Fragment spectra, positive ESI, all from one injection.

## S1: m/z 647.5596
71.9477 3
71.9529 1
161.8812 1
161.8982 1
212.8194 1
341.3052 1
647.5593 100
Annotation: Ion formula C39H76NaO5+; adduct and structure open. This ion alone may not settle the call. Eluted at 485 s. Collision energy 30.

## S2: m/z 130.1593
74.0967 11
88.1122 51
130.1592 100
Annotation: Ion formula C8H20N+; adduct and structure open. Class: Organonitrogen compounds. Estimated probability 1.00. Eluted at 489 s. Collision energy 30.
Peak assignments: 130.1592 = C8H20N+ (precursor) | 88.1122 = C5H14N+ | 74.0967 = C4H12N+

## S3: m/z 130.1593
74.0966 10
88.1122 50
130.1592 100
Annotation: Ion formula C8H20N+; adduct and structure open. Class: Organonitrogen compounds. Estimated probability 1.00. Eluted at 487 s. Collision energy 30.
Peak assignments: 130.1592 = C8H20N+ (precursor) | 88.1122 = C5H14N+ | 74.0966 = C4H12N+

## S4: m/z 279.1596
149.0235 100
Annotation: [M+H]+ of C16H22O4; a weak lead is Dibutyl phthalate, CCCCOC(=O)c1ccccc1C(=O)OCCCC or something close to it. Class: Benzene and substituted derivatives. Estimated probability 0.64. Eluted at 489 s. Collision energy 30.
Peak assignments: 149.0235 = C8H5O3+
Ranked candidates for C16H22O4 [M+H]+: Dibutyl phthalate, CCCCOC(=O)c1ccccc1C(=O)OCCCC 47% | Diisobutyl phthalate, CC(C)COC(=O)c1ccccc1C(=O)OCC(C)C 7% | Octyl hydrogen phthalate, CCCCCCCCOC(=O)c1ccccc1C(=O)O 6% | MEHP, CCCCC(CC)COC(=O)c1ccccc1C(=O)O 4% | something else 36%

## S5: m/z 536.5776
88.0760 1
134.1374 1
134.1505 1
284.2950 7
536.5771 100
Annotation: Best ion formula, uncertain: C36H74NO+. Class: Fatty Acyls. Estimated probability 0.83. Eluted at 482 s. Collision energy 30.
Peak assignments: 536.5771 = C36H74NO+ (precursor) | 284.2950 = C18H38NO+ | 88.0760 = C4H10NO+

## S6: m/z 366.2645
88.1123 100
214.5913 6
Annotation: Best ion formula, uncertain: C21H36NO4+. Estimated probability 0.79. Eluted at 483 s. Collision energy 30.
Peak assignments: 88.1123 = C5H14N+

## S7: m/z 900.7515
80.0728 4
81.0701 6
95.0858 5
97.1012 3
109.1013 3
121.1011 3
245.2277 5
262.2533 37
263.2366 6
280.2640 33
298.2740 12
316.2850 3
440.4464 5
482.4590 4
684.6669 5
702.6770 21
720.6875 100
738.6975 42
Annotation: A weak lead: HexCer 46:1;O4, C52H101NO10, [M+H]+. Estimated probability 0.69. Eluted at 480 s. Collision energy 30.
Peak assignments: 738.6975 = C46H92NO5+ | 720.6875 = C46H90NO4+ | 702.6770 = C46H88NO3+ | 440.4464 = C28H58NO2+ | 298.2740 = C18H36NO2+ | 280.2640 = C18H34NO+ | 263.2366 = C18H31O+ | 262.2533 = C18H32N+ | 245.2277 = C18H29+ | 95.0858 = C7H11+ | 81.0701 = C6H9+

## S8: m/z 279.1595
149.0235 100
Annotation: [M+H]+ of C16H22O4; a weak lead is Dibutyl phthalate, CCCCOC(=O)c1ccccc1C(=O)OCCCC or something close to it. Estimated probability 0.64. Eluted at 486 s. Collision energy 30.
Peak assignments: 149.0235 = C8H5O3+
Ranked candidates for C16H22O4 [M+H]+: Dibutyl phthalate, CCCCOC(=O)c1ccccc1C(=O)OCCCC 48% | Diisobutyl phthalate, CC(C)COC(=O)c1ccccc1C(=O)OCC(C)C 7% | Octyl hydrogen phthalate, CCCCCCCCOC(=O)c1ccccc1C(=O)O 5% | MEHP, CCCCC(CC)COC(=O)c1ccccc1C(=O)O 4% | something else 36%

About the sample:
Species: Arabidopsis thaliana
Acquired on: Thermo Q Exactive HF hybrid Orbitrap
Material: plant tissue
Method: lipidomics, CSH C18, positive mode
Dataset: Arabidopsis Nit1 knockout metabolomics
